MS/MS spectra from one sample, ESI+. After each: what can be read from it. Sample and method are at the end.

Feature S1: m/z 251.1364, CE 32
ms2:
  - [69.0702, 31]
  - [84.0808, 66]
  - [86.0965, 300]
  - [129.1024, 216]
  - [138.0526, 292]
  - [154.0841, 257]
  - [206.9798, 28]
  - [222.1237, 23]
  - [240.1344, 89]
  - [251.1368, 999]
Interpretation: Likely formula C11H20N2O3 ([M+Na]+, ion C11H20N2NaO3+). This scan alone may not settle the call. Estimated probability 0.92. Observed at 312 s.
Fragment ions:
- 251.1368 C11H20N2NaO3+ (precursor)
- 154.0841 C6H13NNaO2+
- 138.0526 C5H9NNaO2+
- 129.1024 C6H13N2O+
- 86.0965 C5H12N+
- 84.0808 C5H10N+
- 69.0702 C5H9+
Candidates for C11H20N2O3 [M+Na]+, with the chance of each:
- Leucylproline, CC(C)CC(N)C(=O)N1CCCC1C(=O)O 0.09
- H-Ile-Pro-OH, CCC(C)C(N)C(=O)N1CCCC1C(=O)O 0.08
- Pro-ile, CCC(C)C(NC(=O)C1CCCN1)C(=O)O 0.06
- other 0.77

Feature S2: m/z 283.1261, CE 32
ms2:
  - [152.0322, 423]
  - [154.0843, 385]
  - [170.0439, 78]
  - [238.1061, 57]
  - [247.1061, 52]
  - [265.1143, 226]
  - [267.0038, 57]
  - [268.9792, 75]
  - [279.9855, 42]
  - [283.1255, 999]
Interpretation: Tentatively gamma-Glutamylleucine, CC(C)CC(NC(=O)CCC(N)C(=O)O)C(=O)O or a related isomer (C11H20N2O5, [M+Na]+). Likely class: Carboxylic acids and derivatives. Estimated probability 0.53. Observed at 318 s.
Fragment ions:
- 283.1255 C11H20N2NaO5+ (precursor)
- 238.1061 C10H17NNaO4+
- 154.0843 C6H13NNaO2+
- 152.0322 C5H7NNaO3+
Candidates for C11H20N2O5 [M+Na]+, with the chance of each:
- gamma-Glutamylleucine, CC(C)CC(NC(=O)CCC(N)C(=O)O)C(=O)O 0.14
- gamma-Glu-Ile, CCC(C)C(NC(=O)CCC(N)C(=O)O)C(=O)O 0.05
- other 0.81

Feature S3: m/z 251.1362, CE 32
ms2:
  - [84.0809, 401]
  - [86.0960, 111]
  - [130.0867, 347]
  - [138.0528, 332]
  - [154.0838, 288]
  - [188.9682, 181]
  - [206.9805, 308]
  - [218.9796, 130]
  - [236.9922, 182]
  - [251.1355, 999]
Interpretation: Low-mass fragments fit 130.0867 C6H12NO2+, 86.0960 C5H12N+, 84.0809 C5H10N+. Often a marker: 86.0960 (leucine or isoleucine immonium), 84.0809 (lysine or pipecolate immonium); isomers are possible. The spectrum may be mixed. Observed at 317 s.

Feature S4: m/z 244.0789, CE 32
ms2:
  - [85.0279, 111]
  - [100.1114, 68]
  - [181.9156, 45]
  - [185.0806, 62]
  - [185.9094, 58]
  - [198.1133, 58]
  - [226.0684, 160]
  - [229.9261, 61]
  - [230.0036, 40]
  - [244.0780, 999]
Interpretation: Best ion formula, uncertain: C8H15NNaO6+. Observed at 308 s.

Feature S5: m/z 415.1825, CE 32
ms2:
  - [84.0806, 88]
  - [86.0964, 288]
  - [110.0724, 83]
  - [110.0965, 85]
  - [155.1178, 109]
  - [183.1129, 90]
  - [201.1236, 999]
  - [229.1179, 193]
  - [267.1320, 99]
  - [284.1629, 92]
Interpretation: Best ion formula, uncertain: C17H27N4O8+. Estimated probability 0.60. Observed at 322 s.
Fragment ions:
- 229.1179 C10H17N2O4+
- 201.1236 C9H17N2O3+
- 183.1129 C9H15N2O2+
- 155.1178 C8H15N2O+
- 110.0965 C7H12N+
- 86.0964 C5H12N+
- 84.0806 C5H10N+
Candidates, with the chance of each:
- CC(C)CC1NC(=O)C(CC(=O)O)NC(=O)C(C)NC(=O)C(CC(=O)O)NC1=O as [M+H]+ (in silico) 0.05
- CC(C)CC(NC(=O)C(N)CC(=O)O)C(=O)NC(CC(=O)O)C(=O)NC(C)C(=O)O as [M+H-H2O]+ (in silico) 0.03
- CC(C)CC1NC(=O)C(CC(=O)O)NC(=O)C(CC(=O)O)NC(=O)C(C)NC1=O as [M+H]+ (in silico) 0.03
- other 0.89

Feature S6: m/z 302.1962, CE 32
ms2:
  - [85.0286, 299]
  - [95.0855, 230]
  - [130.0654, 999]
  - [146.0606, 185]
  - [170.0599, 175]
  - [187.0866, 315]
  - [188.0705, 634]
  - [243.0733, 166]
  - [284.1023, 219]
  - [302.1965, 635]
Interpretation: Best ion formula, uncertain: C15H28NO5+. The spectrum may be mixed. Observed at 324 s.

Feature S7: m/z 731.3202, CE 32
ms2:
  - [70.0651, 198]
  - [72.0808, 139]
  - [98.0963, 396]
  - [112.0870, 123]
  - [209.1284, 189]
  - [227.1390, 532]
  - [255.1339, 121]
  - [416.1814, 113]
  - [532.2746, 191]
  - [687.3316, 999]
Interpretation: Neutral losses: CO2 to 687.3316. Low-mass fragments fit 112.0870 C5H10N3+, 98.0963 C6H12N+, 72.0808 C4H10N+, 70.0651 C4H8N+. Often a marker: 70.0651 (proline immonium); isomers are possible. Tentative formulas, best first: C29H47N8O14+ (97% of fragment height). The spectrum may be mixed. Observed at 317 s.

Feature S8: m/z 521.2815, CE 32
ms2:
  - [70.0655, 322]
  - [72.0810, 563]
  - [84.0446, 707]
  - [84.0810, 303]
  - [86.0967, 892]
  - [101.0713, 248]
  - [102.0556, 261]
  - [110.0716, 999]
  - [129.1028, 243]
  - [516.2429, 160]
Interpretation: Tentatively gamma-Glutamylleucine, CC(C)CC(NC(=O)CCC(N)C(=O)O)C(=O)O or a related isomer (C11H20N2O5, [2M+H]+). Another ion of the same compound would help confirm this. Estimated probability 0.55. The spectrum may be mixed. Observed at 327 s.
Fragment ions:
- 129.1028 C6H13N2O+
- 110.0716 C5H8N3+
- 102.0556 C4H8NO2+
- 101.0713 C4H9N2O+
- 86.0967 C5H12N+
- 84.0810 C5H10N+
- 84.0446 C4H6NO+
- 72.0810 C4H10N+
- 70.0655 C4H8N+

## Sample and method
Source: Homo sapiens
MS platform: Thermo Q Exactive HF-X Orbitrap
Birth outcome: Live birth
Material: seminal plasma
Clinical group: normal semen quality
Sample: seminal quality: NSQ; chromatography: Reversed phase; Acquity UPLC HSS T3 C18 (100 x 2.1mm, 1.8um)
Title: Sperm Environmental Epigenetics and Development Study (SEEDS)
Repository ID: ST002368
